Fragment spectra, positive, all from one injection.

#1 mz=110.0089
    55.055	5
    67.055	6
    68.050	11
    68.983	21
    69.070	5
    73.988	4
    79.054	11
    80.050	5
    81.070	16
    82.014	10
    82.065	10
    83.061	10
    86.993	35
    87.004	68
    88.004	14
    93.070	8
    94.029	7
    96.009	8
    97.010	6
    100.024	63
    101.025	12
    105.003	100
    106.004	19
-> Reads as magnesium adduct ion (MgC3H4NO2+). Confidence 0.96. tR 643 s.

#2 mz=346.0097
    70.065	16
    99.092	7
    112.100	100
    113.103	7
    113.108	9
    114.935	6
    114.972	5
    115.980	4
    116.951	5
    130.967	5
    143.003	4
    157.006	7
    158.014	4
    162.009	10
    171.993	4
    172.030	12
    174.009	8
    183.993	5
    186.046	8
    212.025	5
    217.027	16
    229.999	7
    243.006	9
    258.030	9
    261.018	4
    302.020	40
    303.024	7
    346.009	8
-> Neutral losses: CO2 to 302.020. Fragments with one fitting formula: 113.108 C6H13N2+, 99.092 C5H11N2+, 70.065 C4H8N+. No formula scored well. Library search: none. tR 644 s.

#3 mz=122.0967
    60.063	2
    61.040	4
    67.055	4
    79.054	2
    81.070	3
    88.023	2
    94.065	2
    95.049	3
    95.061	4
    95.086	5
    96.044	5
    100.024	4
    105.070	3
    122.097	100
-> Ion formula probably C8H12N+. tR 644 s.

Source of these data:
Species: Rattus norvegicus
MS platform: Q Exactive
Run details: sex: female
Data set: Nicotine Feeding Response Metabolomics
